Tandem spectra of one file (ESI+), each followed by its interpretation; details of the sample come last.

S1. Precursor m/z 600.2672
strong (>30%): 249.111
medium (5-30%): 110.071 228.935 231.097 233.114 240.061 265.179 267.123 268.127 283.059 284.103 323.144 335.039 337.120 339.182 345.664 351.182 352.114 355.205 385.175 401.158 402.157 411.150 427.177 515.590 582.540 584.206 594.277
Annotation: Tentatively Lyoniresinol 9'-glucoside, COc1cc(C2c3c(cc(OC)c(O)c3OC)CC(CO)C2COC2OC(CO)C(O)C(O)C2O)cc(OC)c1O or a related isomer (C28H38O13, [M+NH4]+). Retention 2.7 min.

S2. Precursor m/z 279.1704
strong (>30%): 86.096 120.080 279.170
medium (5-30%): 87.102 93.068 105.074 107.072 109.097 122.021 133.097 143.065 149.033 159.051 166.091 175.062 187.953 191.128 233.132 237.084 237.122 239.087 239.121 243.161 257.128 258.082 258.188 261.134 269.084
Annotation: Tentatively H-Ile-Phe, CCC(C)C(N)C(=O)NC(Cc1ccccc1)C(=O)O or a related isomer (C15H22N2O3, [M+H]+). Retention 2.7 min.

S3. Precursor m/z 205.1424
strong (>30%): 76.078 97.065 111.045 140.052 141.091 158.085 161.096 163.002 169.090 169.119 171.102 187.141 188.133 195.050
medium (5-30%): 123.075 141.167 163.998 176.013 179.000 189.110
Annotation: No annotation. Retention 2.7 min.

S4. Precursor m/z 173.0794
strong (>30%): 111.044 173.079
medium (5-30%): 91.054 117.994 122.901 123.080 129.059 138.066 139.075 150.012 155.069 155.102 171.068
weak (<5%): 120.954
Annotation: Neutral losses: H2O to 155.069. By mass alone: 111.044 C6H7O2+. Retention 2.8 min.

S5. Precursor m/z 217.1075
strong (>30%): 155.070 [C8H11O3+ (C2H6O2 lost)] 173.081 [C8H13O4+ (C2H4O lost)] 217.107 [C10H17O5+ precursor]
medium (5-30%): 101.059 111.045 [C6H7O2+ (C4H10O3 lost)] 129.054 [C6H9O3+ (C4H8O2 lost)] 156.072 199.094
weak (<5%): 87.043 [C4H7O2+ (C6H10O3 lost)] 89.060 [C4H9O2+ (C6H8O3 lost)] 110.067 127.071 129.079 130.062 135.083 172.886 172.998 173.056 174.083 174.959 182.035 183.097 186.069 189.097 190.126 191.021 191.109 200.094
Annotation: Ion formula probably C10H17O5+. This scan alone may not settle the call. Estimated probability 0.81. Retention 2.8 min.

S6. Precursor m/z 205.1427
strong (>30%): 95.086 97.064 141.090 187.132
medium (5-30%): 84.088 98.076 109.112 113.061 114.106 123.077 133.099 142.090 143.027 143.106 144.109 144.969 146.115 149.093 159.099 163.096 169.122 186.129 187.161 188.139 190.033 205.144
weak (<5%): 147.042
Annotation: Ion formula C10H21O4+; adduct and structure open. This scan alone may not settle the call. Retention 2.8 min.

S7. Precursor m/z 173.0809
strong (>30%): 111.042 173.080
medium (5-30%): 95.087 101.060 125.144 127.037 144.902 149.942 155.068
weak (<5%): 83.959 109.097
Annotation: Ion formula C8H13O4+; adduct and structure open. This scan alone may not settle the call. Retention 2.9 min.

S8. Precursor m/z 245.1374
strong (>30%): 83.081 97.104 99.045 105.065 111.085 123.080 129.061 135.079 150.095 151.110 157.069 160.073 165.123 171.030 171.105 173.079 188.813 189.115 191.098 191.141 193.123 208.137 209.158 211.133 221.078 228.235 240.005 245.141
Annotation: By mass alone: 165.123 C6H17N2O3+. Retention 2.9 min.

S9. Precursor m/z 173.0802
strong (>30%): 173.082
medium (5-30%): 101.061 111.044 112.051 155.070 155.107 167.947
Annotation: Ion formula probably C8H13O4+. This scan alone may not settle the call. Retention 2.9 min.

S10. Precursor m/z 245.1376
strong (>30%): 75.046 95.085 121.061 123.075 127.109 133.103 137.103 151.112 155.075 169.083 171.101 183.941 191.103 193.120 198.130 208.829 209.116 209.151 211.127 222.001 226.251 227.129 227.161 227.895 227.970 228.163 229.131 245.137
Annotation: Neutral losses: 2 H2O to 209.116. By mass alone: 151.112 C10H15O+, 95.085 C7H11+. Retention 2.9 min.

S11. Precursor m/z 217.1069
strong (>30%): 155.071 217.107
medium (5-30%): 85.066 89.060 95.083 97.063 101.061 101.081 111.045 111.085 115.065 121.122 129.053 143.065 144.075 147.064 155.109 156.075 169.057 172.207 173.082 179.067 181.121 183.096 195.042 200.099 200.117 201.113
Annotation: Ion formula C10H17O5+; adduct and structure open. This scan alone may not settle the call. Retention 2.9 min.

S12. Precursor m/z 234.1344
strong (>30%): 217.108 [C10H17O5+ (NH3 lost)]
medium (5-30%): 108.983 109.062 111.044 [C6H7O2+ (C4H13NO3 lost)] 119.125 129.055 [C6H9O3+ (C4H11NO2 lost)] 147.061 155.068 156.077 159.066 173.080 199.099 210.083 213.090 216.073 218.109 219.111
weak (<5%): 156.141 158.097 166.133 175.109 213.095 221.078
Annotation: [M+NH4]+ of C10H16O5; best candidate, uncertain: Lactone G (AA-DEG), O=C1CCCCC(=O)OCCOCCO1. This scan alone may not settle the call. Estimated probability 0.59. Retention 2.9 min.
Chance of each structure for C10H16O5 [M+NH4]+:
- Lactone G (AA-DEG), O=C1CCCCC(=O)OCCOCCO1 (0.59)
- 6-(2-ethenoxyethoxy)-6-oxohexanoic acid, C=COCCOC(=O)CCCCC(=O)O (0.03)
- other (0.38)

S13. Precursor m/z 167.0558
strong (>30%): 149.044 [C5H9O5+ (H2O lost)] 167.056 [C5H11O6+ precursor]
medium (5-30%): 107.084 125.057 130.965 133.014 [C4H5O5+ (CH6O lost)] 133.113 150.045 151.024 [C4H7O6+ (CH4 lost)] 151.090
weak (<5%): 124.143 149.105
Annotation: Ion formula probably C5H11O6+. Estimated probability 0.66. Retention 2.9 min.
Chance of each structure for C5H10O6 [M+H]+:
- Xylonic acid, O=C(O)C(O)C(O)C(O)CO (0.18)
- other (0.82)

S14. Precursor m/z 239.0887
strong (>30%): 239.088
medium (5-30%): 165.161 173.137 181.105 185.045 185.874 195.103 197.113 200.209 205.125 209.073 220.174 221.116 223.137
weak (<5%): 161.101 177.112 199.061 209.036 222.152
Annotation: Ion formula C10H16NaO5+; adduct and structure open. This ion alone may not settle the call. Retention 2.9 min.

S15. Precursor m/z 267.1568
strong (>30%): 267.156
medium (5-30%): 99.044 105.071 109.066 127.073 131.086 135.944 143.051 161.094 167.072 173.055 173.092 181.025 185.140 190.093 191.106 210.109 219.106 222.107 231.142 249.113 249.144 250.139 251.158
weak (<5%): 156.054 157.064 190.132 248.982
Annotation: Ion formula probably C13H24NaO4+. This ion alone may not settle the call. Retention 2.9 min.

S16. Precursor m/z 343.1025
strong (>30%): 181.049 [C9H9O4+ (C6H10O5 lost)]
medium (5-30%): 97.031 107.081 127.038 [C6H7O3+] 135.049 137.064 151.078 155.075 168.084 175.041 182.051 183.058 184.133 185.164 193.051 199.060 [C9H11O5+ (C6H8O4 lost)] 213.173 221.027 232.113 245.092 274.103 298.100 309.132 310.181 313.094 325.090 325.215 326.114
Annotation: C15H19O9+; most likely C15H18O9 as [M+H]+. No structure assigned. Estimated probability 0.76. Retention 3.0 min.

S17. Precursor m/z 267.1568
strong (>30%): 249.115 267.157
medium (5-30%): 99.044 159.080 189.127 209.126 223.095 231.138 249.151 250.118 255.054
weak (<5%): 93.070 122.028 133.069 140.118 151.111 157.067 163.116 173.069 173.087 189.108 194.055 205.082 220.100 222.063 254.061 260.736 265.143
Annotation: Ion formula probably C13H24NaO4+. This ion alone may not settle the call. Retention 3.0 min.

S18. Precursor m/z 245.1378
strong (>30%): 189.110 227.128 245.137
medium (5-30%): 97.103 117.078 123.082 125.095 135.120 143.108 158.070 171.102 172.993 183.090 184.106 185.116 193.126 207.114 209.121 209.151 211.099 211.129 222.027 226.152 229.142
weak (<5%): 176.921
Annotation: Ion formula C12H21O5+; adduct and structure open. This scan alone may not settle the call. Retention 3.0 min.

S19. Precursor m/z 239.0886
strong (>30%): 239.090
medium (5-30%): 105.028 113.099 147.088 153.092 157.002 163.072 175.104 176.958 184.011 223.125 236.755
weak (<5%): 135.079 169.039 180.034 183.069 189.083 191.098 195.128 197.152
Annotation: Ion formula C10H16NaO5+; adduct and structure open. This ion alone may not settle the call. Retention 3.0 min.

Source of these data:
Organism: Homo sapiens
Acquired on: maXis
Clinical group: psoriasis
Method: C18 reverse phase, ESI positive, maXis
Material: skin swab
Extract: ethanol-water (1:1)
Dataset: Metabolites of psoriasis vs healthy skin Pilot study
